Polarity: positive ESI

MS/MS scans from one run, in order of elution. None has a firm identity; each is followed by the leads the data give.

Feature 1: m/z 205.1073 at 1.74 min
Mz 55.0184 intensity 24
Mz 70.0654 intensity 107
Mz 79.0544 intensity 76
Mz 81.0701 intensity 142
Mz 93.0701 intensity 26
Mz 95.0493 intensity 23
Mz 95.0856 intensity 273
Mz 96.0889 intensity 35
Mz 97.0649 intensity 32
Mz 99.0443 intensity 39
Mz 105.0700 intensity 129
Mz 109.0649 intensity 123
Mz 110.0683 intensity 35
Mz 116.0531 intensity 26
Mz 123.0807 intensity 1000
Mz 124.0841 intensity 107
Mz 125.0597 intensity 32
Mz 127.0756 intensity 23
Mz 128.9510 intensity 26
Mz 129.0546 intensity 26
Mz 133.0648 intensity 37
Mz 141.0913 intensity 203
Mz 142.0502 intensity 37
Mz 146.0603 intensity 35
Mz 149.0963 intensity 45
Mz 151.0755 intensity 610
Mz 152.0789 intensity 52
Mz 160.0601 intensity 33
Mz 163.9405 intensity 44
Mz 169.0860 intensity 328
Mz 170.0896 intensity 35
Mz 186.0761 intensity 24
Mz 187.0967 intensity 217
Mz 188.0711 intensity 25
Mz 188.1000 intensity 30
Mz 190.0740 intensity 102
Precursor loses H2O to 187.0967, 2 H2O to 169.0860, 3 H2O to 151.0755, CH2O2 + H2O to 141.0913. Small ions: 141.0913 C8H13O2+, 95.0856 C7H11+, 81.0701 C6H9+, 70.0654 C4H8N+. No formula scored well. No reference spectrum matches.

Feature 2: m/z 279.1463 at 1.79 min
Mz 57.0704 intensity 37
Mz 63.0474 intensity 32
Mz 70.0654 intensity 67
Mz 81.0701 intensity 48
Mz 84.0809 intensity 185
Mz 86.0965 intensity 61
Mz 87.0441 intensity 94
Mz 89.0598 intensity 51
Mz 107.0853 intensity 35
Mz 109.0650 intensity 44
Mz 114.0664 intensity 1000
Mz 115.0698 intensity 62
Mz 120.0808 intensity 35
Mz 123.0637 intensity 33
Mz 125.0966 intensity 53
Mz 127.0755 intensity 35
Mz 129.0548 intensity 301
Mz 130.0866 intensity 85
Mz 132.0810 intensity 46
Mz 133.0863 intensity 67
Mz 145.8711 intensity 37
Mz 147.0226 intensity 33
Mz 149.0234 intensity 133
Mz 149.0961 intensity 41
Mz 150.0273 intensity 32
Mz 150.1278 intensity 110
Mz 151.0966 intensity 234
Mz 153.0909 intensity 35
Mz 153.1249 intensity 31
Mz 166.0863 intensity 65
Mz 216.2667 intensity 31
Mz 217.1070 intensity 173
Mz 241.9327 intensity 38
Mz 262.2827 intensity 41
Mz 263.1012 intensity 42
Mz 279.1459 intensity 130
Small ions: 150.1278 C10H16N+, 133.0863 C6H13O3+, 130.0866 C6H12NO2+, 129.0548 C6H9O3+, 125.0966 C8H13O+, 114.0664 C4H8N3O+, 89.0598 C4H9O2+, 87.0441 C4H7O2+, 86.0965 C5H12N+, 84.0809 C5H10N+, 70.0654 C4H8N+. Often a marker: 84.0809 (lysine or pipecolate immonium); isomers are possible. No formula scored well. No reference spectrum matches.

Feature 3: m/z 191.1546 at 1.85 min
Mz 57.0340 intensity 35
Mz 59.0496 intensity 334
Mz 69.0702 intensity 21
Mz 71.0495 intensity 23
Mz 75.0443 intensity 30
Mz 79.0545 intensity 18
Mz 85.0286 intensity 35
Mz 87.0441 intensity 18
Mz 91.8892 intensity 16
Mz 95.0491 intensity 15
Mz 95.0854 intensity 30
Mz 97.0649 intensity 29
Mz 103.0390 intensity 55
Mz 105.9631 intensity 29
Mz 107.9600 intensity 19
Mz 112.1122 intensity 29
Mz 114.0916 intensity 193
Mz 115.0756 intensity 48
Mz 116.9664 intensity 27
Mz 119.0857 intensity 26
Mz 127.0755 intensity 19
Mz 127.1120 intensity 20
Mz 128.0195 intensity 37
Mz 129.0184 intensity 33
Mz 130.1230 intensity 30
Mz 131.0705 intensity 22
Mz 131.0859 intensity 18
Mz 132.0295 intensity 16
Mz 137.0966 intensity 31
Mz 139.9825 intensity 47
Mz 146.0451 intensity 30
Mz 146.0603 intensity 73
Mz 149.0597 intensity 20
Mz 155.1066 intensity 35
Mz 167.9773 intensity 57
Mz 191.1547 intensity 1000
Small ions: 131.0859 C10H11+, 119.0857 C9H11+, 112.1122 C7H14N+, 95.0854 C7H11+, 79.0545 C6H7+, 69.0702 C5H9+. No formula scored well. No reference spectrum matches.

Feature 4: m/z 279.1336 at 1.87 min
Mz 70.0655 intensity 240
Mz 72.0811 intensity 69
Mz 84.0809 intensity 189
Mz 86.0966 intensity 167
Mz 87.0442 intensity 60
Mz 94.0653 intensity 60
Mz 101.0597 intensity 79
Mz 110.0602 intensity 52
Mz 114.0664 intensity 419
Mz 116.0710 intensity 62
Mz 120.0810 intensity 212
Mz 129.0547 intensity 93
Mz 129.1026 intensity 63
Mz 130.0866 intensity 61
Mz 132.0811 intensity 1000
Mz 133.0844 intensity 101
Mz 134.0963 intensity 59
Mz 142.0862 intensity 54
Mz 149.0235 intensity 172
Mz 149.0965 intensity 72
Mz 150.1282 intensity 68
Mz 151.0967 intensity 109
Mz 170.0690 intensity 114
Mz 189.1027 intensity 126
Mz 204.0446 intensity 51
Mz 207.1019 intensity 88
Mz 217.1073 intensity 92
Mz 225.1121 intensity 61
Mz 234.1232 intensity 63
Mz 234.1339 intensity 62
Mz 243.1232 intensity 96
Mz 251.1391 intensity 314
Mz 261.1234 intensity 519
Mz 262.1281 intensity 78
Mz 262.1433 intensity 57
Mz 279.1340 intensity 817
Precursor loses H2O to 261.1234, CO to 251.1391. Small ions: 151.0967 C6H15O4+, 150.1282 C10H16N+, 149.0965 C10H13O+, 142.0862 C7H12NO2+, 134.0963 C9H12N+, 132.0811 C9H10N+, 130.0866 C6H12NO2+, 129.1026 C6H13N2O+, 129.0547 C6H9O3+, 120.0810 C8H10N+, 116.0710 C5H10NO2+, 114.0664 C4H8N3O+, 110.0602 C6H8NO+, 101.0597 C5H9O2+, 94.0653 C6H8N+, 87.0442 C4H7O2+, 86.0966 C5H12N+, 84.0809 C5H10N+, 72.0811 C4H10N+, 70.0655 C4H8N+. Often a marker: 120.0810 (phenylalanine immonium), 86.0966 (leucine or isoleucine immonium), 84.0809 (lysine or pipecolate immonium); isomers are possible. No formula scored well. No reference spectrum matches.

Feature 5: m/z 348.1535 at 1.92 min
Mz 55.9748 intensity 26
Mz 70.0509 intensity 28
Mz 70.0655 intensity 114 label C4H8N+
Mz 72.0811 intensity 100 label C4H10N+
Mz 84.0810 intensity 92 label C5H10N+
Mz 86.0967 intensity 104 label C5H12N+
Mz 89.1074 intensity 52 label C4H13N2+
Mz 103.0763 intensity 27 label C5H11O2+
Mz 111.0442 intensity 27 label C6H7O2+
Mz 114.9432 intensity 26
Mz 116.0710 intensity 87 label C5H10NO2+
Mz 122.0600 intensity 37 label C7H8NO+
Mz 124.0556 intensity 28
Mz 130.0867 intensity 31 label C6H12NO2+
Mz 137.0609 intensity 37
Mz 171.1493 intensity 71 label C9H19N2O+
Mz 241.1319 intensity 30 label C13H18N2NaO+
Mz 245.9552 intensity 31
Mz 266.1391 intensity 43 label C14H20NO4+ (loss of CH3N2NaO)
Mz 269.1516 intensity 33
Mz 272.2697 intensity 33
Mz 279.0972 intensity 37 label C13H15N2O5+ (loss of C2H8NNa)
Mz 305.1479 intensity 57 label C14H22N2NaO4+ (loss of HNCO)
Mz 314.1609 intensity 45
Mz 321.8747 intensity 34
Mz 322.0728 intensity 29
Mz 323.1805 intensity 31
Mz 348.1540 intensity 1000 label C15H23N3NaO5+ precursor
Likely formula C15H23N3O5 ([M+Na]+, ion C15H23N3NaO5+). This ion alone may not settle the call.

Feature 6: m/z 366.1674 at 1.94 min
Mz 69.0701 intensity 55 label C5H9+
Mz 70.0654 intensity 117 label C4H8N+
Mz 72.0810 intensity 355 label C4H10N+
Mz 81.0700 intensity 56 label C6H9+
Mz 84.0445 intensity 41 label C4H6NO+
Mz 84.0809 intensity 180 label C5H10N+
Mz 85.0286 intensity 42 label C4H5O2+
Mz 86.0966 intensity 203 label C5H12N+
Mz 102.0551 intensity 308 label C4H8NO2+
Mz 110.0602 intensity 48 label C6H8NO+
Mz 110.0716 intensity 39
Mz 116.0709 intensity 60 label C5H10NO2+
Mz 120.0810 intensity 1000 label C8H10N+
Mz 121.0843 intensity 62
Mz 124.0759 intensity 43 label C7H10NO+
Mz 128.0708 intensity 45 label C6H10NO2+
Mz 130.0864 intensity 43 label C6H12NO2+
Mz 132.0810 intensity 48 label C9H10N+
Mz 146.0603 intensity 42 label C9H8NO+
Mz 153.0910 intensity 62 label C9H13O2+
Mz 155.0428 intensity 63
Mz 155.0815 intensity 122 label C7H11N2O2+
Mz 166.0864 intensity 98 label C9H12NO2+
Mz 171.1015 intensity 60 label C9H15O3+
Mz 173.0925 intensity 274 label C7H13N2O3+
Mz 187.0871 intensity 90 label C11H11N2O+
Mz 201.0873 intensity 130 label C8H13N2O4+
Mz 203.1119 intensity 40
Mz 219.1493 intensity 483 label C13H19N2O+
Mz 220.1526 intensity 39
Mz 244.7513 intensity 40
Mz 247.1440 intensity 122 label C14H19N2O2+
Mz 268.1270 intensity 129
Mz 308.1063 intensity 89
Mz 320.1605 intensity 52 label C16H22N3O4+ (loss of CH2O2)
Mz 366.1664 intensity 67 label C17H24N3O6+ precursor
Tentatively Glu-Ala-Phe, CC(NC(=O)C(N)CCC(=O)O)C(=O)NC(Cc1ccccc1)C(=O)O or a related isomer (C17H23N3O6, [M+H]+).
Structure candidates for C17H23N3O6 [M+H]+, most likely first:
  Glu-Ala-Phe, CC(NC(=O)C(N)CCC(=O)O)C(=O)NC(Cc1ccccc1)C(=O)O: 42%
  other: 58%

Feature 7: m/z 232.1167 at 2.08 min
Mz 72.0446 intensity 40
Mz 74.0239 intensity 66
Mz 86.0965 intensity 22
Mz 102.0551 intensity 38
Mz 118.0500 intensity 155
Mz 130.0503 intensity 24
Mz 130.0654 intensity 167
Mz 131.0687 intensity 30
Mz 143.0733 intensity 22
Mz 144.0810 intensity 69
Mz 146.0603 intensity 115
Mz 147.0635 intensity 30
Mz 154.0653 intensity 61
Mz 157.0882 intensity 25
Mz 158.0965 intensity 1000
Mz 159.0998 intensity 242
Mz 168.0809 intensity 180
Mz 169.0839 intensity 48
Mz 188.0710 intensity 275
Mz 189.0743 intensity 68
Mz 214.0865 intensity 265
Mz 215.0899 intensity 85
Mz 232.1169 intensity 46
Tentatively Tetrahydroharman-3-carboxylic acid, CC1NC(C(=O)O)Cc2c1[nH]c1ccccc21 or a related isomer (C13H14N2O2, [M+H]+). What was isolated is the M+1 isotope of that ion.

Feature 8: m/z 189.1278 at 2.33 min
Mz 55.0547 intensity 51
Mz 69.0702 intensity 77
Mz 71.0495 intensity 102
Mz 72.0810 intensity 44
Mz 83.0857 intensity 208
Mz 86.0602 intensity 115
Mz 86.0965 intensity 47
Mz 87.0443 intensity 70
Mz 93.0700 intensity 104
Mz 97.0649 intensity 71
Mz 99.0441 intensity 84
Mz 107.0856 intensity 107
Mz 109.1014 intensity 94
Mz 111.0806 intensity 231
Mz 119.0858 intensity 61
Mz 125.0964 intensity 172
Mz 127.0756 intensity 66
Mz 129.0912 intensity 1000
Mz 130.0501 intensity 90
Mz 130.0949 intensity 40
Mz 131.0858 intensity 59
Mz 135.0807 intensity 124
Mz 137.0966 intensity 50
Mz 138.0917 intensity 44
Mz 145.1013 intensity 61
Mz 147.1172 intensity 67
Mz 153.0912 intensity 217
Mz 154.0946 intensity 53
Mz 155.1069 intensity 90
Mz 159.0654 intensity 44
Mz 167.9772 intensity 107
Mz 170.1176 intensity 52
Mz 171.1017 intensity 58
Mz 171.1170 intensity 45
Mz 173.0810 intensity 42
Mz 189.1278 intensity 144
Ion formula C13H17O+; adduct and structure open. This scan alone may not settle the call. Some main peaks are unassigned, so the spectrum may be mixed.

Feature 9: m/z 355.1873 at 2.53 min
Mz 69.0702 intensity 55 label C5H9+
Mz 70.0655 intensity 467 label C4H8N+
Mz 72.0811 intensity 254 label C4H10N+
Mz 81.0336 intensity 62 label C5H5O+
Mz 84.0809 intensity 151 label C5H10N+
Mz 86.0965 intensity 391 label C5H12N+
Mz 95.0855 intensity 67 label C7H11+
Mz 97.0286 intensity 213 label C5H5O2+
Mz 97.0649 intensity 61 label C6H9O+
Mz 98.0601 intensity 64 label C5H8NO+
Mz 99.0442 intensity 126 label C5H7O2+
Mz 109.0286 intensity 92 label C6H5O2+
Mz 114.1028 intensity 98
Mz 116.0709 intensity 115 label C5H10NO2+
Mz 120.0811 intensity 65 label C8H10N+
Mz 124.0760 intensity 57 label C7H10NO+
Mz 130.0866 intensity 56 label C6H12NO2+
Mz 131.1296 intensity 82
Mz 139.0870 intensity 165 label C7H11N2O+
Mz 166.1229 intensity 84 label C10H16NO+
Mz 167.0818 intensity 123 label C8H11N2O2+
Mz 194.1181 intensity 469 label C11H16NO2+
Mz 211.1444 intensity 1000 label C11H19N2O2+
Mz 212.1286 intensity 396 label C11H18NO3+
Mz 212.1475 intensity 140
Mz 213.1316 intensity 67
Mz 221.1288 intensity 66 label C12H17N2O2+
Mz 223.1441 intensity 113 label C12H19N2O2+
Mz 241.1164 intensity 121
Mz 309.1811 intensity 715 label C16H25N2O4+ (loss of CH2O2)
Mz 310.1843 intensity 108
Mz 319.1295 intensity 106
Mz 319.1654 intensity 727 label C17H23N2O4+ (loss of 2 H2O)
Mz 320.1683 intensity 137
Mz 337.1761 intensity 110 label C17H25N2O5+ (loss of H2O)
Mz 355.1884 intensity 996 label C17H27N2O6+ precursor
Likely formula C17H26N2O6 ([M+H]+, ion C17H27N2O6+).
Structure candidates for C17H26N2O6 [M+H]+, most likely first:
  CC(C)CC1C(=O)N2CCCC2C2(O)OC(C(=O)O)(C(C)C)C(=O)N12: 48%
  other: 52%

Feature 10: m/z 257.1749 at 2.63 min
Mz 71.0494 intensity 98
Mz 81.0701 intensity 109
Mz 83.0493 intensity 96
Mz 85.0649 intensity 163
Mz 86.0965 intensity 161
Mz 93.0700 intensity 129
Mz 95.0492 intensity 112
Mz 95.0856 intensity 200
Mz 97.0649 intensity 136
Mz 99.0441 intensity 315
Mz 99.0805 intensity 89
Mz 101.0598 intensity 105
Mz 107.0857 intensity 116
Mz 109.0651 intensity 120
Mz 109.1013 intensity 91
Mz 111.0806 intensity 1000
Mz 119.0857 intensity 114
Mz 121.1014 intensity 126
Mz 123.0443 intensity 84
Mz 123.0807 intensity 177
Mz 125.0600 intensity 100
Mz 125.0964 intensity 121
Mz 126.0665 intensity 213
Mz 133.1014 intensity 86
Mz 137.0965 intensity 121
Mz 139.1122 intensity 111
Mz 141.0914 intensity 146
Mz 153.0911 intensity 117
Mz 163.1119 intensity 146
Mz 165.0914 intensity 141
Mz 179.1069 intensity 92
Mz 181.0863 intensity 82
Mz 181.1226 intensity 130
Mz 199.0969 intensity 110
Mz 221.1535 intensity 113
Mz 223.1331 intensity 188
Precursor loses 2 H2O to 221.1535. Small ions: 141.0914 C8H13O2+, 139.1122 C9H15O+, 137.0965 C9H13O+, 125.0964 C8H13O+, 125.0600 C7H9O2+, 123.0807 C8H11O+, 121.1014 C9H13+, 111.0806 C7H11O+, 109.1013 C8H13+, 109.0651 C7H9O+, 107.0857 C8H11+, 101.0598 C5H9O2+, 99.0805 C6H11O+, 99.0441 C5H7O2+, 97.0649 C6H9O+, 95.0856 C7H11+, 95.0492 C6H7O+, 93.0700 C7H9+, 86.0965 C5H12N+, 85.0649 C5H9O+, 83.0493 C5H7O+, 81.0701 C6H9+, 71.0494 C4H7O+. Often a marker: 86.0965 (leucine or isoleucine immonium); isomers are possible. No formula scored well. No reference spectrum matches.

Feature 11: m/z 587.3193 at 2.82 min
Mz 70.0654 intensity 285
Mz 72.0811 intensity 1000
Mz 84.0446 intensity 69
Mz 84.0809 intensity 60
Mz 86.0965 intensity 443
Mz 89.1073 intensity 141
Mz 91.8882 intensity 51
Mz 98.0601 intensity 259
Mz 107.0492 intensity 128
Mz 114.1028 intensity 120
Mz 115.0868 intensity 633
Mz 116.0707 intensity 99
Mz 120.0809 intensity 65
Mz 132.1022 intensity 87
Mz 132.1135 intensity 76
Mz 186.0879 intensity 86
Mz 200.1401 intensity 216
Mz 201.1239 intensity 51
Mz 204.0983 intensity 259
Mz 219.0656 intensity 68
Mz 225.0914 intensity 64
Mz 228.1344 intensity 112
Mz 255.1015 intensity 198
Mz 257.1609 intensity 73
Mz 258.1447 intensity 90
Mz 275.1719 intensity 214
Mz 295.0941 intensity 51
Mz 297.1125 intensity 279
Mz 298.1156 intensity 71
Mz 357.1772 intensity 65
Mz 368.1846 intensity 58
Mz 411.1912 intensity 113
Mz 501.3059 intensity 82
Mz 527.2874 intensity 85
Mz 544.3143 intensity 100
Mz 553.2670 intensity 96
Small ions: 132.1135 C5H14N3O+, 132.1022 C6H14NO2+, 120.0809 C8H10N+, 116.0707 C5H10NO2+, 115.0868 C5H11N2O+, 114.1028 C5H12N3+, 107.0492 C7H7O+, 98.0601 C5H8NO+, 89.1073 C4H13N2+, 86.0965 C5H12N+, 84.0809 C5H10N+, 84.0446 C4H6NO+, 72.0811 C4H10N+, 70.0654 C4H8N+. Often a marker: 86.0965 (leucine or isoleucine immonium), 70.0654 (proline immonium); isomers are possible. Formula candidates: C29H43N6O7+, score 0.15. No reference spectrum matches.

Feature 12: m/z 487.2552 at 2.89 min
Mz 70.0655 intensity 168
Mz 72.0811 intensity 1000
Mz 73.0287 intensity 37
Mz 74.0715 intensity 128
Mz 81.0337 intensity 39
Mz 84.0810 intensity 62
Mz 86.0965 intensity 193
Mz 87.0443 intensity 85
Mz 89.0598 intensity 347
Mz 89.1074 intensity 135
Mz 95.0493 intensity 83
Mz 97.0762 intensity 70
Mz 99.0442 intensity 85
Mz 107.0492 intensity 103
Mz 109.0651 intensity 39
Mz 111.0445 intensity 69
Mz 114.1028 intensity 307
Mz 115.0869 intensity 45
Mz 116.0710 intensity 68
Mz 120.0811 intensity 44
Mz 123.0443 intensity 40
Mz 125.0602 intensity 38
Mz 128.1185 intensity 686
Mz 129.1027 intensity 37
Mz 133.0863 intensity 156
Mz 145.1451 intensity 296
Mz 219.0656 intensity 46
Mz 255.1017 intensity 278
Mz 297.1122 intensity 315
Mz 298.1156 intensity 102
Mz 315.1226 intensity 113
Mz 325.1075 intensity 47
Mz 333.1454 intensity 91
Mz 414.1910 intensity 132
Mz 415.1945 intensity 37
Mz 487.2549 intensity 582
Small ions: 145.1451 C6H17N4+, 133.0863 C6H13O3+, 128.1185 C6H14N3+, 116.0710 C5H10NO2+, 114.1028 C5H12N3+, 111.0445 C6H7O2+, 107.0492 C7H7O+, 99.0442 C5H7O2+, 97.0762 C5H9N2+, 95.0493 C6H7O+, 89.1074 C4H13N2+, 89.0598 C4H9O2+, 87.0443 C4H7O2+, 86.0965 C5H12N+, 84.0810 C5H10N+, 74.0715 C2H8N3+, 72.0811 C4H10N+, 70.0655 C4H8N+. Often a marker: 133.0863 (polyethylene glycol unit), 89.0598 (polyethylene glycol unit), 86.0965 (leucine or isoleucine immonium); isomers are possible. Formula candidates: C25H35N4O6+, score 0.35. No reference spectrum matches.

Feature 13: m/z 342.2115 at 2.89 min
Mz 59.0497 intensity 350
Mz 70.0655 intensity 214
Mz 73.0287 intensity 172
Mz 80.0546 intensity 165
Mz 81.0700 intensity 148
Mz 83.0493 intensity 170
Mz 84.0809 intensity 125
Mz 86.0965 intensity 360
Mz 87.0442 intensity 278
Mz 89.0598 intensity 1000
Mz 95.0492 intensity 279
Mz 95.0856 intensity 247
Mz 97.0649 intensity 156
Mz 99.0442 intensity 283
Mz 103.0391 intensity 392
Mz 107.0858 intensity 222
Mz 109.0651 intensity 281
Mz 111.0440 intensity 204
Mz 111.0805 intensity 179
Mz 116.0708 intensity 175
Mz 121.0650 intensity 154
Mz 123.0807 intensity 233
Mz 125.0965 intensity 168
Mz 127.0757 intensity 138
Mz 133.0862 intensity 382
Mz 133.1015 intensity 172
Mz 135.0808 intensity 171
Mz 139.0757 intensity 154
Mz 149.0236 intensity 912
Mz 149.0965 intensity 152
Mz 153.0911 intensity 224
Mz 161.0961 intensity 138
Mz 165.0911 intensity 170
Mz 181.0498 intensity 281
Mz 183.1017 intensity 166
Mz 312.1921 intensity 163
Small ions: 149.0965 C10H13O+, 139.0757 C8H11O2+, 135.0808 C9H11O+, 133.1015 C10H13+, 133.0862 C6H13O3+, 127.0757 C7H11O2+, 125.0965 C8H13O+, 123.0807 C8H11O+, 121.0650 C8H9O+, 116.0708 C5H10NO2+, 111.0805 C7H11O+, 111.0440 C6H7O2+, 109.0651 C7H9O+, 107.0858 C8H11+, 103.0391 C4H7O3+, 99.0442 C5H7O2+, 97.0649 C6H9O+, 95.0856 C7H11+, 95.0492 C6H7O+, 89.0598 C4H9O2+, 87.0442 C4H7O2+, 86.0965 C5H12N+, 84.0809 C5H10N+, 83.0493 C5H7O+, 81.0700 C6H9+, 73.0287 C3H5O2+, 70.0655 C4H8N+, 59.0497 C3H7O+. Often a marker: 133.0862 (polyethylene glycol unit), 89.0598 (polyethylene glycol unit), 86.0965 (leucine or isoleucine immonium); isomers are possible. No formula scored well. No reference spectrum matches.

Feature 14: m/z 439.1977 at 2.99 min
Mz 72.0811 intensity 46 label C4H10N+
Mz 98.0601 intensity 31
Mz 107.0493 intensity 59 label C7H7O+
Mz 114.1028 intensity 30
Mz 116.0709 intensity 21
Mz 131.0495 intensity 43 label C9H7O+
Mz 133.0650 intensity 23
Mz 137.0601 intensity 29
Mz 145.0651 intensity 30
Mz 151.0756 intensity 47 label C9H11O2+
Mz 161.0599 intensity 71 label C10H9O2+
Mz 163.0755 intensity 174 label C10H11O2+
Mz 167.0705 intensity 1000 label C9H11O3+
Mz 168.0740 intensity 41
Mz 177.0913 intensity 33
Mz 179.0705 intensity 39
Mz 181.0863 intensity 49 label C10H13O3+
Mz 187.0758 intensity 29
Mz 193.0865 intensity 224 label C11H13O3+
Mz 201.0915 intensity 25
Mz 219.1014 intensity 21
Mz 233.1176 intensity 42 label C14H17O3+
Mz 237.1122 intensity 28
Mz 265.0861 intensity 35
Mz 316.1423 intensity 25
Mz 355.1541 intensity 90 label C21H23O5+ (loss of C2H4N4)
Mz 387.1808 intensity 37
Mz 405.1906 intensity 46
Mz 439.1969 intensity 89 label C23H27N4O5+ precursor
Likely formula C23H26N4O5 ([M+H]+, ion C23H27N4O5+).

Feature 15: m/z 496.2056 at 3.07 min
Mz 70.0655 intensity 127 label C4H8N+
Mz 72.0810 intensity 38
Mz 84.0445 intensity 44 label C4H6NO+
Mz 84.0809 intensity 47 label C5H10N+
Mz 86.0965 intensity 148 label C5H12N+
Mz 87.0442 intensity 124 label C4H7O2+
Mz 89.0597 intensity 176
Mz 91.8891 intensity 57
Mz 104.1072 intensity 131 label C5H14NO+
Mz 107.0493 intensity 1000 label C7H7O+
Mz 108.0526 intensity 81
Mz 111.0894 intensity 495 label C4H12N2Na+
Mz 116.0708 intensity 90 label C5H10NO2+
Mz 120.0810 intensity 68 label C8H10N+
Mz 121.0651 intensity 47 label C8H9O+
Mz 124.0762 intensity 42 label C7H10NO+
Mz 133.0651 intensity 215 label C9H9O+
Mz 133.0864 intensity 36
Mz 137.0604 intensity 52 label C8H9O2+
Mz 138.0528 intensity 50 label C5H9NNaO2+
Mz 141.8258 intensity 33
Mz 147.0808 intensity 96 label C10H11O+
Mz 154.0953 intensity 948 label C5H13N3NaO+
Mz 155.0990 intensity 101
Mz 161.0962 intensity 82 label C11H13O+
Mz 180.1023 intensity 73 label C10H14NO2+
Mz 187.1125 intensity 196 label C13H15O+
Mz 198.0530 intensity 54 label C10H9NNaO2+
Mz 245.0457 intensity 36
Mz 251.1371 intensity 42 label C11H20N2NaO3+
Mz 281.1540 intensity 178 label C19H21O2+
Mz 287.1369 intensity 210 label C14H20N2NaO3+
Mz 365.1001 intensity 56 label C19H18NaO6+
Mz 384.1896 intensity 296 label C19H27N3NaO4+
Mz 453.2001 intensity 60 label C23H30N2NaO6+ (loss of HNCO)
Mz 496.2056 intensity 528 label C24H31N3NaO7+ precursor
Best ion formula, uncertain: C24H31N3NaO7+. This scan alone may not settle the call.

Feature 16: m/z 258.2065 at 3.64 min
Mz 57.0703 intensity 195 label C4H9+
Mz 93.0699 intensity 155 label C7H9+
Mz 95.0492 intensity 251 label C6H7O+
Mz 95.0856 intensity 284 label C7H11+
Mz 97.0650 intensity 250 label C6H9O+
Mz 99.0443 intensity 137 label C5H7O2+
Mz 105.0702 intensity 149 label C8H9+
Mz 107.0857 intensity 704 label C8H11+
Mz 109.0651 intensity 202 label C7H9O+
Mz 109.1013 intensity 245 label C8H13+
Mz 111.0807 intensity 210 label C7H11O+
Mz 113.0598 intensity 268 label C6H9O2+
Mz 119.0857 intensity 198 label C9H11+
Mz 121.1014 intensity 219 label C9H13+
Mz 123.0808 intensity 160 label C8H11O+
Mz 125.0601 intensity 142 label C7H9O2+
Mz 125.0964 intensity 1000 label C8H13O+
Mz 127.0756 intensity 149 label C7H11O2+
Mz 133.1015 intensity 275 label C10H13+
Mz 135.0808 intensity 158 label C9H11O+
Mz 137.0965 intensity 205 label C9H13O+
Mz 141.0551 intensity 193 label C7H9O3+
Mz 145.1014 intensity 243 label C11H13+
Mz 159.1171 intensity 219 label C12H15+ (loss of C2H13NO3)
Mz 167.0859 intensity 226
Mz 168.0891 intensity 696
Mz 169.0925 intensity 166
Mz 181.1225 intensity 184 label C11H17O2+ (loss of C3H11NO)
Mz 187.0605 intensity 261
Mz 201.1642 intensity 308
Mz 217.0813 intensity 263
Mz 223.1331 intensity 269
Mz 223.1691 intensity 131 label C14H23O2+ (loss of H2O + NH3)
Mz 225.1485 intensity 135
Mz 241.1437 intensity 300
Mz 243.1227 intensity 129
Best ion formula, uncertain: C14H28NO3+.
